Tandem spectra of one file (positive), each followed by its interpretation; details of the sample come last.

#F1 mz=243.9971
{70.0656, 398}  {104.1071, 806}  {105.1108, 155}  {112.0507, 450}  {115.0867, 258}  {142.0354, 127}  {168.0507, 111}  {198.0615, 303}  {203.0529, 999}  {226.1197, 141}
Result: No confident match or formula. Retention 14 s.

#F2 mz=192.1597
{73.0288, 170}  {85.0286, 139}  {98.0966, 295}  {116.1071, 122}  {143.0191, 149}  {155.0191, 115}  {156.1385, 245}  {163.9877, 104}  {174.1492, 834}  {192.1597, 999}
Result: [M+H]+ of C9H21NO3; a weak lead is Triisopropanolamine, CC(O)CN(CC(C)O)CC(C)O or something close to it. Confidence 0.63. Retention 16 s.
Annotated peaks: 73.0288 = C3H5O2+ | 85.0286 = C4H5O2+ | 98.0966 = C6H12N+ | 116.1071 = C6H14NO+ | 156.1385 = C9H18NO+ | 174.1492 = C9H20NO2+ | 192.1597 = precursor
Possible structures for C9H21NO3 [M+H]+ (probability): Triisopropanolamine, CC(O)CN(CC(C)O)CC(C)O 0.26 | something else 0.74

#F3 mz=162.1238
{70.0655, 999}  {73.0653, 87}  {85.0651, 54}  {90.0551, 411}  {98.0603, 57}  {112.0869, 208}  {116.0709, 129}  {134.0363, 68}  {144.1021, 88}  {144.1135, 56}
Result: Ion C6H16N3O2+, likely [M+H]+ of C6H15N3O2; structure open. Confidence 0.84. Retention 18 s.
Annotated peaks: 70.0655 = C4H8N+ | 73.0653 = C4H9O+ | 85.0651 = C5H9O+ | 90.0551 = C3H8NO2+ | 98.0603 = C5H8NO+ | 112.0869 = C5H10N3+ | 116.0709 = C5H10NO2+ | 144.1135 = C6H14N3O+

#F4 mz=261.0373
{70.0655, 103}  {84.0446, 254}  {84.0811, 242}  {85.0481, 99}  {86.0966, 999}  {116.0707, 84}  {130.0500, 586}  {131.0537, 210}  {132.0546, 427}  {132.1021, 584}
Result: Low-mass fragments fit 130.0500 C5H8NO3+, 116.0707 C5H10NO2+, 84.0811 C5H10N+, 84.0446 C4H6NO+, 70.0655 C4H8N+. Often a marker: 84.0811 (lysine or pipecolate immonium), 84.0446 (glutamate or glutamine fragment); isomers are possible. Retention 20 s.

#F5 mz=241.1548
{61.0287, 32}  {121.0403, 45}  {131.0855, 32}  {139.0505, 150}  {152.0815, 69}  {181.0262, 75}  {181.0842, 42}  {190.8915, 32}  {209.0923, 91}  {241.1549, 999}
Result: Ion formula probably C12H21N2O3+. This scan alone may not settle the call. Retention 26 s.

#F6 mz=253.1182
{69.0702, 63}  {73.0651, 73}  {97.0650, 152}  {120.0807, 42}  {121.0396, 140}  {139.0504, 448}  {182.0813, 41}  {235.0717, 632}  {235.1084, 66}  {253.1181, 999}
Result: Ion C12H17N2O4+, likely [M+H]+ of C12H16N2O4; structure open. Confidence 0.94. Retention 29 s.
Annotated peaks: 69.0702 = C5H9+ | 73.0651 = C4H9O+ | 97.0650 = C6H9O+ | 120.0807 = C8H10N+ | 121.0396 = C6H5N2O+ | 139.0504 = C6H7N2O2+ | 182.0813 = C9H12NO3+ | 235.1084 = C12H15N2O3+ | 253.1181 = precursor

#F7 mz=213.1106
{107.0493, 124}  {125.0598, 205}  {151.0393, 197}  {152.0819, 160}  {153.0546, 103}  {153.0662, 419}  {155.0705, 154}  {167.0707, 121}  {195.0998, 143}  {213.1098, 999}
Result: Losses from the precursor: H2O to 195.0998. Low-mass fragments fit 167.0707 C9H11O3+, 155.0705 C8H11O3+, 153.0662 C7H9N2O2+, 153.0546 C8H9O3+, 152.0819 C7H10N3O+, 125.0598 C7H9O2+, 107.0493 C7H7O+. Retention 30 s.

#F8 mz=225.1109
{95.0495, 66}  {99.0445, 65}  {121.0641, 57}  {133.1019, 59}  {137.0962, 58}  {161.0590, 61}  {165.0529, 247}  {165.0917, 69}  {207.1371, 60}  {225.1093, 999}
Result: Low-mass fragments fit 137.0962 C9H13O+, 99.0445 C5H7O2+, 95.0495 C6H7O+. Retention 31 s.

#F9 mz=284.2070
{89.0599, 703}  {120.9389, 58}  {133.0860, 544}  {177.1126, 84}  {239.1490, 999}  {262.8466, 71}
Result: Tentatively 3,6,9,12,15-Pentaoxaheptadecan-1-ol, CCOCCOCCOCCOCCOCCO (C12H26O6, [M+NH4]+). Class: Organooxygen compounds. Confidence 0.54. Retention 51 s.
Annotated peaks: 89.0599 = C4H9O2+ | 133.0860 = C6H13O3+ | 239.1490 = C10H23O6+
Possible structures for C12H26O6 [M+NH4]+ (probability): 3,6,9,12,15-Pentaoxaheptadecan-1-ol, CCOCCOCCOCCOCCOCCO 0.54 | something else 0.46

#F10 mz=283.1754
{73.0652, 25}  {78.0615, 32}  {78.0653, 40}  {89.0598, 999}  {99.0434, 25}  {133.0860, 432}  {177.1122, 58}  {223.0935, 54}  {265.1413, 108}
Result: [M+H]+ of C12H26O7, probably Hexaethylene glycol, OCCOCCOCCOCCOCCOCCO. Class: Organooxygen compounds. Confidence 0.81. Retention 75 s.
Annotated peaks: 89.0598 = C4H9O2+ | 133.0860 = C6H13O3+ | 177.1122 = C8H17O4+
Possible structures for C12H26O7 [M+H]+ (probability): Hexaethylene glycol, OCCOCCOCCOCCOCCOCCO 0.81 | something else 0.19

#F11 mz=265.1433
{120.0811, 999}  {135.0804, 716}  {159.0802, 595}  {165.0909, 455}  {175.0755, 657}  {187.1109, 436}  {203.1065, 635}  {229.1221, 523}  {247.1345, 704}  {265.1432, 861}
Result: Losses from the precursor: 2 H2O to 229.1221. Low-mass fragments fit 159.0802 C11H11O+, 135.0804 C9H11O+, 120.0811 C8H10N+. Often a marker: 120.0811 (phenylalanine immonium); isomers are possible. Retention 76 s.

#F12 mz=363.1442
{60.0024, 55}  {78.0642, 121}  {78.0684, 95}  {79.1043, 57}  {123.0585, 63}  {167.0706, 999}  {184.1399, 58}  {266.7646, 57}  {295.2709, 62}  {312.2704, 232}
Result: Ion C19H23O7+, likely [M+H]+ of C19H22O7; structure open. This scan alone may not settle the call. Confidence 0.87. Retention 79 s.
Annotated peaks: 167.0706 = C9H11O3+

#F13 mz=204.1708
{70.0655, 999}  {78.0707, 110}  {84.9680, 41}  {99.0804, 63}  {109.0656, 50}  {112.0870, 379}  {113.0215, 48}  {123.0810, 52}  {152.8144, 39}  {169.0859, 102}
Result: Ion formula probably C9H22N3O2+. Confidence 0.66. Retention 92 s.
Annotated peaks: 70.0655 = C4H8N+ | 99.0804 = C6H11O+ | 109.0656 = C7H9O+ | 112.0870 = C5H10N3+

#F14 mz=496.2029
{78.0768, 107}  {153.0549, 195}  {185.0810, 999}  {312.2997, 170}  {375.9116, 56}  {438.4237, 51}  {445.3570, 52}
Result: [M+NH4]+ of C20H30O13; a weak lead is COc1cc(OC2OC(COC3OCC(O)C(O)C3O)C(O)C(O)C2O)cc(OC)c1OC or something close to it. Confidence 0.63. Retention 102 s.
Annotated peaks: 153.0549 = C8H9O3+ | 185.0810 = C9H13O4+

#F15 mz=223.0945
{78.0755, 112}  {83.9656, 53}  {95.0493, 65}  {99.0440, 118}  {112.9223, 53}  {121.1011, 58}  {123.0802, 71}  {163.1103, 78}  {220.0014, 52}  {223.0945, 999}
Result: Ion C10H16NaO4+, likely [M+Na]+ of C10H16O4; structure open. This scan alone may not settle the call. Confidence 0.72. Retention 106 s.
Annotated peaks: 95.0493 = C6H7O+ | 99.0440 = C5H7O2+ | 121.1011 = C9H13+ | 123.0802 = C8H11O+ | 223.0945 = precursor

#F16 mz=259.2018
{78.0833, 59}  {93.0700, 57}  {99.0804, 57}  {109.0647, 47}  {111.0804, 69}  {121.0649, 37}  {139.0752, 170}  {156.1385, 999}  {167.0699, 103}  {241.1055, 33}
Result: Tentatively 2-[3-(hexanoylamino)propyl-dimethylazaniumyl]acetate, CCCCCC(=O)NCCC[N+](C)(C)CC(=O)[O-] (C13H26N2O3, [M+H]+). Confidence 0.55. Retention 113 s.
Annotated peaks: 93.0700 = C7H9+ | 99.0804 = C6H11O+ | 109.0647 = C7H9O+ | 111.0804 = C7H11O+ | 139.0752 = C8H11O2+ | 156.1385 = C9H18NO+
Possible structures for C13H26N2O3 [M+H]+ (probability): 2-[3-(hexanoylamino)propyl-dimethylazaniumyl]acetate, CCCCCC(=O)NCCC[N+](C)(C)CC(=O)[O-] 0.55 | something else 0.45

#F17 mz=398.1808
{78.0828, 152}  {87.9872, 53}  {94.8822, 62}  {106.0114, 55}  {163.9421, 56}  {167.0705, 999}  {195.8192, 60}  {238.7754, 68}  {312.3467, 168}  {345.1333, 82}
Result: Ion formula probably C19H28NO8+. This scan alone may not settle the call. Confidence 0.75. Retention 114 s.
Annotated peaks: 167.0705 = C9H11O3+ | 345.1333 = C19H21O6+

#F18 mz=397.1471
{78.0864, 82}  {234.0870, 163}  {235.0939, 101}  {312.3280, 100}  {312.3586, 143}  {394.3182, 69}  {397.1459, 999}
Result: Ion formula probably C17H26NaO9+. This scan alone may not settle the call. Retention 121 s.

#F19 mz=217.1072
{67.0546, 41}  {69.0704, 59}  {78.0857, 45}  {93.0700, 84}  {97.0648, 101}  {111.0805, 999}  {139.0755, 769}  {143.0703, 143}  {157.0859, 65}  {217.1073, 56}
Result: Ion formula probably C10H17O5+. Confidence 0.86. Retention 125 s.
Annotated peaks: 67.0546 = C5H7+ | 69.0704 = C5H9+ | 93.0700 = C7H9+ | 97.0648 = C6H9O+ | 111.0805 = C7H11O+ | 139.0755 = C8H11O2+ | 143.0703 = C7H11O3+ | 157.0859 = C8H13O3+ | 217.1073 = precursor

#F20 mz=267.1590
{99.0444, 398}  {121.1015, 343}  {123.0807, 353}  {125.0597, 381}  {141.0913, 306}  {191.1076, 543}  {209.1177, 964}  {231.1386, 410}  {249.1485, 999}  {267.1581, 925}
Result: Ion C15H23O4+, likely [M+H]+ of C15H22O4; structure open. Confidence 0.79. Retention 131 s.
Annotated peaks: 99.0444 = C5H7O2+ | 121.1015 = C9H13+ | 123.0807 = C8H11O+ | 125.0597 = C7H9O2+ | 141.0913 = C8H13O2+ | 191.1076 = C12H15O2+ | 209.1177 = C12H17O3+ | 231.1386 = C15H19O2+ | 249.1485 = C15H21O3+ | 267.1581 = precursor

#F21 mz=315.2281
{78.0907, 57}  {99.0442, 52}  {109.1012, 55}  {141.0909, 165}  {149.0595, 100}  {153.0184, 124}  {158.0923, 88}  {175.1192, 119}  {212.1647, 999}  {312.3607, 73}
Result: Ion formula probably C16H31N2O4+. Confidence 0.53. Retention 133 s.
Annotated peaks: 99.0442 = C5H7O2+ | 109.1012 = C8H13+ | 141.0909 = C8H13O2+ | 149.0595 = C9H9O2+ | 153.0184 = C7H5O4+ | 212.1647 = C12H22NO2+

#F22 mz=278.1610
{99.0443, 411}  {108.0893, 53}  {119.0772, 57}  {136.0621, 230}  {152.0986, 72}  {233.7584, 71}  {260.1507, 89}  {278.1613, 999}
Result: Candidate ion formulas, none certain: C13H20N5O2+ (59% of fragment height). Top candidate: [M+H]+ of C13H19N5O2. Assuming C13H20N5O2+: peaks explained: 260.1507 C13H18N5O+, 136.0621 C5H6N5+, 99.0443 C5H7O2+. Losses from the precursor: H2O to 260.1507. Retention 133 s.

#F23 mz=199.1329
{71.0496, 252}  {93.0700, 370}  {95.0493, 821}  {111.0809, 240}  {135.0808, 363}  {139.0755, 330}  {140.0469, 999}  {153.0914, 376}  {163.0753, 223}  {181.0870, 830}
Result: Ion C11H19O3+, likely [M+H]+ of C11H18O3; structure open. Confidence 0.84. Retention 140 s.
Annotated peaks: 71.0496 = C4H7O+ | 93.0700 = C7H9+ | 95.0493 = C6H7O+ | 111.0809 = C7H11O+ | 135.0808 = C9H11O+ | 139.0755 = C8H11O2+ | 153.0914 = C9H13O2+

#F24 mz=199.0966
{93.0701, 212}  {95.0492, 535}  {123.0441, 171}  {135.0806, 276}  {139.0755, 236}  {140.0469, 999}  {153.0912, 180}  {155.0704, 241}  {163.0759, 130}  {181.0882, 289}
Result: Ion C10H15O4+, likely [M+H]+ of C10H14O4; structure open. This scan alone may not settle the call. Confidence 0.81. Retention 140 s.
Annotated peaks: 93.0701 = C7H9+ | 95.0492 = C6H7O+ | 123.0441 = C7H7O2+ | 135.0806 = C9H11O+ | 139.0755 = C8H11O2+ | 140.0469 = C7H8O3+• | 153.0912 = C9H13O2+ | 155.0704 = C8H11O3+ | 163.0759 = C10H11O2+

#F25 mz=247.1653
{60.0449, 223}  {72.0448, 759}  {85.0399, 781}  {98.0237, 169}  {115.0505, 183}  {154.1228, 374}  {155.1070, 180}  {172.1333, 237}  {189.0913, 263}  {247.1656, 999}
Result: Candidate ion formulas, none certain: C11H23N2O4+ (86% of fragment height). Losses from the precursor: C2H5NO2 to 172.1333. Low-mass fragments fit 172.1333 C9H18NO2+, 155.1070 C9H15O2+, 154.1228 C9H16NO+, 115.0505 C4H7N2O2+, 85.0399 C3H5N2O+, 72.0448 C3H6NO+, 60.0449 C2H6NO+. Retention 147 s.

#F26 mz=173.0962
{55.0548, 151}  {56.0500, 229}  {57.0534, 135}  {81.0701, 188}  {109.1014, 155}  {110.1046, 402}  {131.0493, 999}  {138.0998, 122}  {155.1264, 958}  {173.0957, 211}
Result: Ion formula probably C12H13O+. Retention 149 s.

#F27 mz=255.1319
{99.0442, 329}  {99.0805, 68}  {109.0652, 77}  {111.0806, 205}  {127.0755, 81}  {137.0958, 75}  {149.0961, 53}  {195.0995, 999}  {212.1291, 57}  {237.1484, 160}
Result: Ion formula probably C10H20N2NaO4+. This spectrum alone may not be enough to confirm it. Confidence 0.53. Retention 150 s.
Annotated peaks: 99.0442 = C5H7O2+ | 99.0805 = C6H11O+ | 109.0652 = C7H9O+ | 111.0806 = C7H11O+ | 127.0755 = C7H11O2+ | 137.0958 = C9H13O+ | 195.0995 = C9H16NaO3+

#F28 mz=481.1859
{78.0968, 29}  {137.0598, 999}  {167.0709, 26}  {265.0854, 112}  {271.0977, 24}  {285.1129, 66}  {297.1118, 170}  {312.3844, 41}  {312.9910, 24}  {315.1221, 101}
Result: Ion formula probably C27H29O8+. Confidence 0.86. Retention 150 s.
Annotated peaks: 137.0598 = C8H9O2+ | 265.0854 = C17H13O3+ | 285.1129 = C17H17O4+ | 297.1118 = C18H17O4+

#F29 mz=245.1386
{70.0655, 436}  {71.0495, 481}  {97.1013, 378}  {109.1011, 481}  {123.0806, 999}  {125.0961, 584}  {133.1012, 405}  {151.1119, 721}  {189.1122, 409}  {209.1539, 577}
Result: Low-mass fragments fit 151.1119 C10H15O+, 125.0961 C8H13O+, 123.0806 C8H11O+, 109.1011 C8H13+, 97.1013 C7H13+, 71.0495 C4H7O+, 70.0655 C4H8N+. Often a marker: 70.0655 (proline immonium); isomers are possible. Retention 151 s.

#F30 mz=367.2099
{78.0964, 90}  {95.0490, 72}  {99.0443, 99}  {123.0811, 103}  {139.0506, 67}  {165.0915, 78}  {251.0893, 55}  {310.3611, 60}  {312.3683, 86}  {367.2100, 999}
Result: Ion C18H32NaO6+, likely [M+Na]+ of C18H32O6; structure open. This scan alone may not settle the call. Confidence 0.72. Retention 163 s.
Annotated peaks: 95.0490 = C6H7O+ | 99.0443 = C5H7O2+ | 123.0811 = C8H11O+ | 165.0915 = C10H13O2+ | 251.0893 = C11H16NaO5+ | 367.2100 = precursor

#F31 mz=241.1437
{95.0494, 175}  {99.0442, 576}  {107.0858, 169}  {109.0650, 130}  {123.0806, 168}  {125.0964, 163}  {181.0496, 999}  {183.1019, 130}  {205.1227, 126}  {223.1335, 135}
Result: Ion C13H21O4+, likely [M+H]+ of C13H20O4; structure open. Confidence 0.80. Retention 167 s.
Annotated peaks: 95.0494 = C6H7O+ | 99.0442 = C5H7O2+ | 107.0858 = C8H11+ | 109.0650 = C7H9O+ | 123.0806 = C8H11O+ | 125.0964 = C8H13O+ | 183.1019 = C10H15O3+ | 205.1227 = C13H17O2+ | 223.1335 = C13H19O3+

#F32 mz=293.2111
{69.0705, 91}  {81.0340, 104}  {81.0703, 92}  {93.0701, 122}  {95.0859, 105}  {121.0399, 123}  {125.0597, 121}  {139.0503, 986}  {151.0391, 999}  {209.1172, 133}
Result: Ion formula probably C18H29O3+. This scan alone may not settle the call. Confidence 0.85. Retention 167 s.
Annotated peaks: 69.0705 = C5H9+ | 81.0340 = C5H5O+ | 81.0703 = C6H9+ | 93.0701 = C7H9+ | 95.0859 = C7H11+ | 125.0597 = C7H9O2+ | 151.0391 = C8H7O3+ | 209.1172 = C12H17O3+

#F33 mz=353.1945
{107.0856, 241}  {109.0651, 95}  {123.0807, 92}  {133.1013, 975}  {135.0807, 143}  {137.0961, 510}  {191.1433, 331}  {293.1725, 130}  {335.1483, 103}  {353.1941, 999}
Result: Ion formula probably C17H30NaO6+. This ion alone may not settle the call. Confidence 0.62. Retention 170 s.
Annotated peaks: 107.0856 = C8H11+ | 109.0651 = C7H9O+ | 123.0807 = C8H11O+ | 133.1013 = C10H13+ | 135.0807 = C9H11O+ | 137.0961 = C9H13O+ | 191.1433 = C13H19O+ | 293.1725 = C15H26NaO4+ | 353.1941 = precursor

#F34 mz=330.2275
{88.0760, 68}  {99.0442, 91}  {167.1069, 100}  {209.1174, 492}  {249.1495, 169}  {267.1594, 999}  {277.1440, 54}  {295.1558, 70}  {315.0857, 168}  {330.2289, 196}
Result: [M+NH4]+ of C17H28O5, probably Arteether, CCOC1OC2OC3(C)CCC4C(C)CCC(C1C)C24OO3. Confidence 0.83. Retention 173 s.
Annotated peaks: 99.0442 = C5H7O2+ | 167.1069 = C10H15O2+ | 249.1495 = C15H21O3+ | 267.1594 = C15H23O4+ | 330.2289 = precursor
Possible structures for C17H28O5 [M+NH4]+ (probability): Arteether, CCOC1OC2OC3(C)CCC4C(C)CCC(C1C)C24OO3 0.83 | something else 0.17

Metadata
Source: Homo sapiens
Instrument: Q Exactive
Material: skin swab
Study: Pharm vs Control Skin study
